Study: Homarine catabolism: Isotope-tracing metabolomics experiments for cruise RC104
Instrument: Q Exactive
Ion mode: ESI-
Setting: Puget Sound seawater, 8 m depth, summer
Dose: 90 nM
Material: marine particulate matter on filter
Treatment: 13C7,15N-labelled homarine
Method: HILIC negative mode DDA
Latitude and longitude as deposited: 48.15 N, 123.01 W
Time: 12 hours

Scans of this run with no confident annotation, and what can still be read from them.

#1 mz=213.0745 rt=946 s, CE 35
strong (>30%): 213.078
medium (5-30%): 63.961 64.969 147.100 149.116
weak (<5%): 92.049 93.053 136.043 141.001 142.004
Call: Small ions: 92.049 C6H6N-. The spectrum may be mixed.

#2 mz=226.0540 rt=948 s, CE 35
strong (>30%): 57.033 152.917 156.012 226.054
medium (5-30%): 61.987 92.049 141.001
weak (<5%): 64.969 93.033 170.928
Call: Small ions: 92.049 C6H6N-, 57.033 C3H5O-.

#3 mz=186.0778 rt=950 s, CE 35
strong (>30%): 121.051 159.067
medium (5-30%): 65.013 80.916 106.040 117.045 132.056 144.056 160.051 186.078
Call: Losses from the precursor: HCN to 159.067. Small ions: 117.045 C7H5N2-, 106.040 C5H4N3-.

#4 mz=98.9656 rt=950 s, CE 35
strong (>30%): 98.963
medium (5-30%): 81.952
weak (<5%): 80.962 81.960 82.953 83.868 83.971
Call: Likely inorganic or metal-containing ion. (p = 0.80) The spectrum may be mixed.

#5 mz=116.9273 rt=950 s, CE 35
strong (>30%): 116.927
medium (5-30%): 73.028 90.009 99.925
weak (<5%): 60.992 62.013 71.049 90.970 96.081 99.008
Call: Unknown.

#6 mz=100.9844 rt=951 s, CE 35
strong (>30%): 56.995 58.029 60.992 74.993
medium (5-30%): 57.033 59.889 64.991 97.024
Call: Losses from the precursor: CO2 to 56.995. The spectrum may be mixed.

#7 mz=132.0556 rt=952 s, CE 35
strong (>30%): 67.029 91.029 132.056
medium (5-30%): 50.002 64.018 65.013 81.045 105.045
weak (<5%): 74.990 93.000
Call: Losses from the precursor: HCN to 105.045. Small ions: 105.045 C6H5N2-, 91.029 C5H3N2-, 64.018 C4H2N-.

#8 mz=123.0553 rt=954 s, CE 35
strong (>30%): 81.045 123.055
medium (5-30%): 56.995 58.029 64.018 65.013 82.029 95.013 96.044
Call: Losses from the precursor: C2H2O to 81.045. Small ions: 82.029 C4H4NO-, 81.045 C4H5N2-, 64.018 C4H2N-. The spectrum may be mixed.

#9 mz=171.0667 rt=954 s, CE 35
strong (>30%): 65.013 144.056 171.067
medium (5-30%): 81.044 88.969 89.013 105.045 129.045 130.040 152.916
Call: Tentative composition C9H7N4-. The call may need more than this one scan. (p = 0.79).
Chance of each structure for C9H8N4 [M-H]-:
0.14 2-(2-phenylhydrazinyl)propanedinitrile, N#CC(C#N)NNc1ccccc1
0.05 CC(CC(C#N)C#N)C(C#N)C#N (in silico)
0.04 2-ethylpropane-1,1,3,3-tetracarbonitrile, CCC(C(C#N)C#N)C(C#N)C#N
0.77 something else

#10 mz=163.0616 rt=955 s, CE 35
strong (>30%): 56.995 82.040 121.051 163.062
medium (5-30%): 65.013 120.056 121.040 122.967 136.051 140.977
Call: Tentative composition C7H7N4O-. This ion alone may not settle the call. (p = 0.56)

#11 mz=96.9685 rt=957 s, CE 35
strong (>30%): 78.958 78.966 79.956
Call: Likely inorganic or metal-containing ion. (p = 0.80) The spectrum may be mixed.

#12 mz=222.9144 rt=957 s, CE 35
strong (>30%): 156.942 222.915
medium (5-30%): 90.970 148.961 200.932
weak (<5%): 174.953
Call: Likely inorganic or metal-containing ion. (p = 0.80)

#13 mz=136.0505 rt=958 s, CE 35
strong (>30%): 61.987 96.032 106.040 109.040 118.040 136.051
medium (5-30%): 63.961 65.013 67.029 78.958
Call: Losses from the precursor: HCN to 109.040, CH2O to 106.040. Small ions: 109.040 C5H5N2O-, 106.040 C5H4N3-, 67.029 C3H3N2-.

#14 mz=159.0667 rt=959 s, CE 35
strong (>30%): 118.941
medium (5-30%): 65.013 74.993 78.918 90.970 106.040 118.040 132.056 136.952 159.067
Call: Tentative composition C8H7N4-. The call may need more than this one scan. Some main peaks are unassigned, so the spectrum may be mixed. The spectrum may be mixed.

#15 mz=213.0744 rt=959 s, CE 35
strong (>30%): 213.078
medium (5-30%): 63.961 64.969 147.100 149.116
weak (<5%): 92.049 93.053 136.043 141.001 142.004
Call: Small ions: 92.049 C6H6N-. The spectrum may be mixed.

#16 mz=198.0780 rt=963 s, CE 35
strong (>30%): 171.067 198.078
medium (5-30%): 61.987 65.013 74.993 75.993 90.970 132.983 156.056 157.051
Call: Tentative composition C10H8N5-. This scan alone may not settle the call. (p = 0.81)

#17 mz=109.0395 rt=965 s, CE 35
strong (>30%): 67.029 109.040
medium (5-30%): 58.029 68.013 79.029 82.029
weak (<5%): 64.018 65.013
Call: Losses from the precursor: HCN to 82.029, C2H2O to 67.029. Small ions: 82.029 C4H4NO-, 68.013 C3H2NO-, 67.029 C3H3N2-.

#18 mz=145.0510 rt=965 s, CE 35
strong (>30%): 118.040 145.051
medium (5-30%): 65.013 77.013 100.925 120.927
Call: Assigned ions: 118.040 C6H4N3-, 77.013 C4HN2-, 65.013 C3HN2-. C7H5N4-; most likely C7H6N4 as [M-H]-. No structure assigned. (p = 0.78)

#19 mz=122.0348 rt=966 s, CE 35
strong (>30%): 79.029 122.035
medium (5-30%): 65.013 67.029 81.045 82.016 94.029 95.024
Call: Losses from the precursor: HCN to 95.024, HNCO to 79.029. Small ions: 95.024 C4H3N2O-, 79.029 C4H3N2-, 67.029 C3H3N2-.

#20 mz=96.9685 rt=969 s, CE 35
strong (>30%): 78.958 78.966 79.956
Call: Likely inorganic or metal-containing ion. (p = 0.80) The spectrum may be mixed.

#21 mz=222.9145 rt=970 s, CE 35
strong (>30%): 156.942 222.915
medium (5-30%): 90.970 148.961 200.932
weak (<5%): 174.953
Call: Likely inorganic or metal-containing ion. (p = 0.80)

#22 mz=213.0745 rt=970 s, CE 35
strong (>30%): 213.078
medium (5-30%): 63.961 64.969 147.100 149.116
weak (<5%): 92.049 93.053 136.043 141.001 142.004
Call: Small ions: 92.049 C6H6N-. The spectrum may be mixed.

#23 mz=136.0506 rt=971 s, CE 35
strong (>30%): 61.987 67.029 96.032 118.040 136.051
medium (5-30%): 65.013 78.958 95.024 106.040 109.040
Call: Fragments: 118.040 C6H4N3-, 67.029 C3H3N2-. Tentative composition C6H6N3O-. (p = 0.64)

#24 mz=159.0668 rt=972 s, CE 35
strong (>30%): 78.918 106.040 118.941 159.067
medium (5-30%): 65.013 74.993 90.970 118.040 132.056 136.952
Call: Tentative composition C8H7N4-. The call may need more than this one scan. Some main peaks are unassigned, so the spectrum may be mixed.

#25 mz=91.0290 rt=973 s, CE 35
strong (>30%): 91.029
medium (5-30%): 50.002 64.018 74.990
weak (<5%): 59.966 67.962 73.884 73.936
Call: Small ions: 64.018 C4H2N-. The spectrum may be mixed.

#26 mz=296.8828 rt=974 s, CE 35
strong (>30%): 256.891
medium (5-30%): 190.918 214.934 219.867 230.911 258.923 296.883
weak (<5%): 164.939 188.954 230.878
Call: Likely inorganic or metal-containing ion. (p = 0.80)

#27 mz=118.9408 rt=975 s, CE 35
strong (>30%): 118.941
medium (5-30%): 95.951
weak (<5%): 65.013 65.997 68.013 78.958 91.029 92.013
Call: No annotation.

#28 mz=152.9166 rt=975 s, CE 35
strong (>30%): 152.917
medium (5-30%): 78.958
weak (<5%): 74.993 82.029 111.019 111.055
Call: No confident match or formula.

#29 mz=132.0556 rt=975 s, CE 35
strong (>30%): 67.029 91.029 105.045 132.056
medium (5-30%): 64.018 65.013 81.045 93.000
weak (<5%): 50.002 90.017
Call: Losses from the precursor: HCN to 105.045. Small ions: 105.045 C6H5N2-, 91.029 C5H3N2-, 64.018 C4H2N-.

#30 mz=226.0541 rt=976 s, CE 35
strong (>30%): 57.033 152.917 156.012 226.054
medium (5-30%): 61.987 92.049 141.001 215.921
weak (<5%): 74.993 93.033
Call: Small ions: 92.049 C6H6N-, 57.033 C3H5O-.
